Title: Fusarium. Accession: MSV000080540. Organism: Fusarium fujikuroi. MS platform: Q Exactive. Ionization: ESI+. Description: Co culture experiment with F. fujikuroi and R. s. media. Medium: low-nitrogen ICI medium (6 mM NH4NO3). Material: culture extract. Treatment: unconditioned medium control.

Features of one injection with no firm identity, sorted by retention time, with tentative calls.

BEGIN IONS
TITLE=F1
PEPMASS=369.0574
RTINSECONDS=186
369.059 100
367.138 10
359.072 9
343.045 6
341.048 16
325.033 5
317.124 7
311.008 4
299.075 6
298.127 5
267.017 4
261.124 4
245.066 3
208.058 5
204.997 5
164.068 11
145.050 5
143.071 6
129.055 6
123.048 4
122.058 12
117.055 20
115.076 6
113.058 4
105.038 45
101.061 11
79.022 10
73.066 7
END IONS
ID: The ion is C17H14NaO8+. Another ion of the same compound would help confirm this.

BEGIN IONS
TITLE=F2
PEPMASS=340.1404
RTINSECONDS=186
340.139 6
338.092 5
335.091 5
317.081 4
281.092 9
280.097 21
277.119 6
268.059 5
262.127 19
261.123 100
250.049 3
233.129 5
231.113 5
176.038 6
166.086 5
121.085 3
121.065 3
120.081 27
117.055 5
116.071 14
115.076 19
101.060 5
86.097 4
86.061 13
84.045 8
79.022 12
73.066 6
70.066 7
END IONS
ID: Fragments with one fitting formula: 120.081 C8H10N+, 116.071 C5H10NO2+, 86.061 C4H8NO+, 84.045 C4H6NO+, 73.066 C4H9O+, 70.066 C4H8N+. Commonly read as 120.081 (phenylalanine immonium), though other structures fit.

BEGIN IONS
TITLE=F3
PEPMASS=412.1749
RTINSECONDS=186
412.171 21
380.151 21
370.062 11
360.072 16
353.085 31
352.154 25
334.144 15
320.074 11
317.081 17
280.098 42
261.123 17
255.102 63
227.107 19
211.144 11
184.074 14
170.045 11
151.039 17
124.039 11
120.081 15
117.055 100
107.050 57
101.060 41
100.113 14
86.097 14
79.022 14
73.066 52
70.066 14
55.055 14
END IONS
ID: Tentative composition C23H26NO6+.
Fragment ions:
  55.055: C4H7+
  70.066: C4H8N+
  73.066: C4H9O+
  86.097: C5H12N+
  100.113: C6H14N+
  101.060: C5H9O2+
  107.050: C7H7O+
  117.055: C5H9O3+
  120.081: C8H10N+
  124.039: C6H6NO2+
  151.039: C8H7O3+
  170.045: C7H8NO4+
  184.074: C9H12O4+•
  227.107: C15H15O2+
  255.102: C16H15O3+
  280.098: C17H14NO3+
  317.081: C20H13O4+
  334.144: C21H20NO3+
  352.154: C21H22NO4+
  380.151: C22H22NO5+

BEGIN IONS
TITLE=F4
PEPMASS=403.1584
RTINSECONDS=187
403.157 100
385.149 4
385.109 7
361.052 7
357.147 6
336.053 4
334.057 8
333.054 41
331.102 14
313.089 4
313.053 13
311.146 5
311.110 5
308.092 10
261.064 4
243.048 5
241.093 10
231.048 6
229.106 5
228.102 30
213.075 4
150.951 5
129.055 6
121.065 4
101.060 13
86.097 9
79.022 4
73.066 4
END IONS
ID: Reads as calcium adduct ion (CaC16H31N2O5S+).

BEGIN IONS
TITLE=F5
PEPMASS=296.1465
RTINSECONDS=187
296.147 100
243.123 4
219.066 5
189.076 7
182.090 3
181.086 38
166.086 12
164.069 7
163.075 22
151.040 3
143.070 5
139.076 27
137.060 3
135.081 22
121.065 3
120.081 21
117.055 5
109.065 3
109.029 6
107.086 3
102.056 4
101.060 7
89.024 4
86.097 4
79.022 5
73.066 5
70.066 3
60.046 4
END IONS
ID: Fragments with one fitting formula: 120.081 C8H10N+, 117.055 C5H9O3+, 109.065 C7H9O+, 107.086 C8H11+, 102.056 C4H8NO2+, 101.060 C5H9O2+, 89.024 C3H5O3+, 86.097 C5H12N+, 73.066 C4H9O+, 70.066 C4H8N+, 60.046 C2H6NO+. Commonly read as 120.081 (phenylalanine immonium), though other structures fit.

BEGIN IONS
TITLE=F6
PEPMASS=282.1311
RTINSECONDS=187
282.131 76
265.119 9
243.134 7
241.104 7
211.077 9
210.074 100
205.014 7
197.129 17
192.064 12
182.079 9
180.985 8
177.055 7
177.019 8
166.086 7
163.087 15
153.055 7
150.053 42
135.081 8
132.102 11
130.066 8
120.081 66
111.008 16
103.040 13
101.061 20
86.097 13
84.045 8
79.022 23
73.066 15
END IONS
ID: Tentative composition C12H21NNaO5+. Likely class: Carboxylic acids and derivatives.
Possible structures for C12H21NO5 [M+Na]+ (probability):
  Celgosivir, CCCC(=O)OC1CN2CCC(O)C2C(O)C1O, p=21%
  none of these, p=79%
Fragment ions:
  73.066: C4H9O+
  84.045: C4H6NO+
  86.097: C5H12N+
  101.061: C5H9O2+
  103.040: C4H7O3+
  111.008: C5H3O3+
  120.081: C8H10N+
  130.066: C9H8N+
  132.102: C6H14NO2+
  135.081: C9H11O+
  150.053: C6H9NNaO2+
  153.055: C8H9O3+
  177.055: C10H9O3+
  182.079: C7H13NNaO3+
  192.064: C8H11NNaO3+
  210.074: C8H13NNaO4+
  241.104: C10H18NaO5+
  282.131: precursor

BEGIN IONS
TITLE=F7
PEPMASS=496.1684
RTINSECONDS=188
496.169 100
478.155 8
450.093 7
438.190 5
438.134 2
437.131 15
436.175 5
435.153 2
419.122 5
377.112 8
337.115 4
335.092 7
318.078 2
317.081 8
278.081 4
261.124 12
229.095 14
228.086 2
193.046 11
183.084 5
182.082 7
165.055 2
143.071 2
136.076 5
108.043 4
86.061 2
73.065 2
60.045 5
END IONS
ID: Fragments with one fitting formula: 86.061 C4H8NO+, 73.065 C4H9O+, 60.045 C2H6NO+. Formula candidates: C23H25F3N3O6+ 0.21.

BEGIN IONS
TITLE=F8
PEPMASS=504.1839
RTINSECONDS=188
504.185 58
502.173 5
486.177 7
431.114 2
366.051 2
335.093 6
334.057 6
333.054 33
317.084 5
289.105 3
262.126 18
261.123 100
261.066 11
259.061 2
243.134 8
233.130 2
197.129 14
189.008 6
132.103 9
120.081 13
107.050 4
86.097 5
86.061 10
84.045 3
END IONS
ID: Fragments with one fitting formula: 132.103 C6H14NO2+, 120.081 C8H10N+, 86.097 C5H12N+, 86.061 C4H8NO+.

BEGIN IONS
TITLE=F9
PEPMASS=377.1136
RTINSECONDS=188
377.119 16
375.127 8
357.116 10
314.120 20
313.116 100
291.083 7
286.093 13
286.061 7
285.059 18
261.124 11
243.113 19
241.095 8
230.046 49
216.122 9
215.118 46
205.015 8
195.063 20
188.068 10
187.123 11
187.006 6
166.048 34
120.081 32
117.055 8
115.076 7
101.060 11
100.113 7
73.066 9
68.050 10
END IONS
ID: Fragments with one fitting formula: 120.081 C8H10N+, 117.055 C5H9O3+, 101.060 C5H9O2+, 100.113 C6H14N+, 73.066 C4H9O+, 68.050 C4H6N+. Commonly read as 120.081 (phenylalanine immonium), though other structures fit.

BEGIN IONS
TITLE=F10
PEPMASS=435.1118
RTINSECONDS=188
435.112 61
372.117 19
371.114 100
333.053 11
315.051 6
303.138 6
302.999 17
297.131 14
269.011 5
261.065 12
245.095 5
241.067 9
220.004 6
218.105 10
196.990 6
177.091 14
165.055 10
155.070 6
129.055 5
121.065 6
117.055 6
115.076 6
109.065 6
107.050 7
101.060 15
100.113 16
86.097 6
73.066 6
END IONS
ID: Fragments with one fitting formula: 129.055 C6H9O3+, 117.055 C5H9O3+, 107.050 C7H7O+, 101.060 C5H9O2+, 100.113 C6H14N+, 86.097 C5H12N+, 73.066 C4H9O+. Formula candidates: C22H19N4O4S+ 0.17.

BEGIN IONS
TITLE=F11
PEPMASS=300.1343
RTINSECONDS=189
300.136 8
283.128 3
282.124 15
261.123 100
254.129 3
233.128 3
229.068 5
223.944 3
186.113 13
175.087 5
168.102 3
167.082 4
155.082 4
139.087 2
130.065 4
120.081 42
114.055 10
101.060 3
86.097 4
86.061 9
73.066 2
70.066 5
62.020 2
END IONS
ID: Tentatively O=C1C2CC3(O)c4ccccc4NC3N2C(=O)C2CCCN12 or a related isomer (C16H17N3O3, [M+H]+).
Possible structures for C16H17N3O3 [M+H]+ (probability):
  O=C1C2CC3(O)c4ccccc4NC3N2C(=O)C2CCCN12, p=31%
  none of these, p=69%
Fragment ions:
  70.066: C4H8N+
  86.061: C4H8NO+
  114.055: C5H8NO2+
  120.081: C8H10N+
  155.082: C7H11N2O2+
  167.082: C8H11N2O2+
  175.087: C10H11N2O+
  261.123: C14H17N2O3+
  282.124: C16H16N3O2+
  300.136: precursor

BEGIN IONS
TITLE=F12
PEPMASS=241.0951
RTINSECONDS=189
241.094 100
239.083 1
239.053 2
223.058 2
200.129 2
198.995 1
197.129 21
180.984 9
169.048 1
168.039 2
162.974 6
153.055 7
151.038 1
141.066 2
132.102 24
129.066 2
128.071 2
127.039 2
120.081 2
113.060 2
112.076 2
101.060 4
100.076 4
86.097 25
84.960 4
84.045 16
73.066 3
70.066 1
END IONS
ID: The ion is C12H14N2NaO2+. Another ion of the same compound would help confirm this.

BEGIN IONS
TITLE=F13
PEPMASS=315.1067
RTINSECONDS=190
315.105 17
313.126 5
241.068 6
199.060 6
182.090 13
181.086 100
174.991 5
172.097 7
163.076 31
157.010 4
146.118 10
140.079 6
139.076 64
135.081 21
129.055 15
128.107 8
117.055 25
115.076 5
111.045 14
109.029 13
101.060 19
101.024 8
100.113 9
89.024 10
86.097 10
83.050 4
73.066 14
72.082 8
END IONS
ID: Losses from the precursor: C6H8O6 to 139.076. Fragments with one fitting formula: 117.055 C5H9O3+, 111.045 C6H7O2+, 109.029 C6H5O2+, 101.060 C5H9O2+, 101.024 C4H5O3+, 100.113 C6H14N+, 89.024 C3H5O3+, 86.097 C5H12N+, 73.066 C4H9O+, 72.082 C4H10N+.

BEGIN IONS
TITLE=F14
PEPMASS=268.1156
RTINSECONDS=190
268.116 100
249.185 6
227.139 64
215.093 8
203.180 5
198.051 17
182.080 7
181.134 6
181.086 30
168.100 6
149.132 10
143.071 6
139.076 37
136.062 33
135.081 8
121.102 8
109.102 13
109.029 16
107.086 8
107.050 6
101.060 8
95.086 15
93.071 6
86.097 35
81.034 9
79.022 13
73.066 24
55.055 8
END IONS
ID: C11H19NNaO5+; most likely C11H19NO5 as [M+Na]+. No structure assigned. Another ion of the same compound would help confirm this.
Fragment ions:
  55.055: C4H7+
  73.066: C4H9O+
  81.034: C5H5O+
  86.097: C5H12N+
  93.071: C7H9+
  95.086: C7H11+
  101.060: C5H9O2+
  107.050: C7H7O+
  107.086: C8H11+
  109.029: C6H5O2+
  109.102: C8H13+
  121.102: C9H13+
  135.081: C9H11O+
  139.076: C8H11O2+
  143.071: C7H11O3+
  168.100: C7H15NNaO2+
  181.086: C10H13O3+
  182.080: C7H13NNaO3+
  215.093: C10H15O5+
  268.116: precursor

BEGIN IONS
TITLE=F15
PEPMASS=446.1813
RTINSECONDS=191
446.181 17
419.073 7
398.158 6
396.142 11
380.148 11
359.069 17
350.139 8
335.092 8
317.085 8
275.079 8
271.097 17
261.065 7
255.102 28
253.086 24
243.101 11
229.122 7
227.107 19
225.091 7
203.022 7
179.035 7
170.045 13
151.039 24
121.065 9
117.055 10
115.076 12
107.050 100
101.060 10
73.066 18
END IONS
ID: Losses from the precursor: C8H13NO5 to 243.101. Formula candidates: C23H28NO8+ 0.75. If C23H28NO8+: peaks explained: 350.139 C21H20NO4+, 335.092 C20H15O5+, 275.079 C11H15O8+, 271.097 C16H15O4+, 255.102 C16H15O3+, 253.086 C16H13O3+, 243.101 C15H15O3+, 229.122 C15H17O2+, 227.107 C15H15O2+, 225.091 C15H13O2+, 179.035 C9H7O4+, 170.045 C7H8NO4+, 151.039 C8H7O3+, 121.065 C8H9O+, 117.055 C5H9O3+, 115.076 C6H11O2+, 107.050 C7H7O+, 101.060 C5H9O2+, 73.066 C4H9O+.

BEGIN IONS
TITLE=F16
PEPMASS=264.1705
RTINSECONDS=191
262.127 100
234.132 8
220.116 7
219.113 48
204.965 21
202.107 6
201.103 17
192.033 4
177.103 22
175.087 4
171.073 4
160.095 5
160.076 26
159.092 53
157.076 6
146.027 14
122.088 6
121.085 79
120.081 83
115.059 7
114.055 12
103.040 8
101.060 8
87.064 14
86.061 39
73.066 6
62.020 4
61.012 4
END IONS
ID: Losses from the precursor: C2H7N to 219.113. Fragments with one fitting formula: 159.092 C10H11N2+, 120.081 C8H10N+, 114.055 C5H8NO2+, 101.060 C5H9O2+, 86.061 C4H8NO+, 73.066 C4H9O+. Commonly read as 159.092 (tryptophan immonium), 120.081 (phenylalanine immonium), though other structures fit.

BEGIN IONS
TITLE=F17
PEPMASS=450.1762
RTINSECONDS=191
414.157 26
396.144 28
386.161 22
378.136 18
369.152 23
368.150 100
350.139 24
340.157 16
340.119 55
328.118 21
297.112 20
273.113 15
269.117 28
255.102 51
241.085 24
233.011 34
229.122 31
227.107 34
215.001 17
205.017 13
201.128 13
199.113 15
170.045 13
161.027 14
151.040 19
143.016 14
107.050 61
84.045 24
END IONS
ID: C22H28NO9+; most likely C22H27NO9 as [M+H]+. No structure assigned.
Fragment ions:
  84.045: C4H6NO+
  107.050: C7H7O+
  151.040: C8H7O3+
  170.045: C7H8NO4+
  199.113: C14H15O+
  201.128: C14H17O+
  227.107: C15H15O2+
  229.122: C15H17O2+
  255.102: C16H15O3+
  269.117: C17H17O3+
  273.113: C16H17O4+
  297.112: C18H17O4+
  328.118: C18H18NO5+
  340.119: C19H18NO5+
  340.157: C20H22NO4+
  350.139: C21H20NO4+
  368.150: C21H22NO5+
  378.136: C22H20NO5+
  386.161: C21H24NO6+
  396.144: C22H22NO6+
  414.157: C22H24NO7+

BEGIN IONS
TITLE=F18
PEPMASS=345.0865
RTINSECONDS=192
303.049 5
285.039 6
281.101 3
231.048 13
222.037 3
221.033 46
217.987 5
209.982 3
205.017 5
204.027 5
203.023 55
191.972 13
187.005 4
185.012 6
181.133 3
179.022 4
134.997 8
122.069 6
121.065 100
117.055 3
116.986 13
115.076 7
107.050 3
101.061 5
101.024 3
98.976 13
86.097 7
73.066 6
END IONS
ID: Reads as metal adduct ion.

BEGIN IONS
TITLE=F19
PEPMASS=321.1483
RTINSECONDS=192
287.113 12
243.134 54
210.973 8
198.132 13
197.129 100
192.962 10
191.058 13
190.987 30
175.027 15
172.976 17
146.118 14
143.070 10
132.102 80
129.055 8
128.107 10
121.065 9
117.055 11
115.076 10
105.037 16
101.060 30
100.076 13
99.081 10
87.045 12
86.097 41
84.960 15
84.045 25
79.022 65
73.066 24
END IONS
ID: Fragments with one fitting formula: 117.055 C5H9O3+, 101.060 C5H9O2+, 100.076 C5H10NO+, 99.081 C6H11O+, 87.045 C4H7O2+, 86.097 C5H12N+, 84.045 C4H6NO+, 73.066 C4H9O+. Commonly read as 86.097 (leucine or isoleucine immonium), 84.045 (glutamate or glutamine fragment), though other structures fit. Formula candidates: C13H25N2O5S+ 0.11.
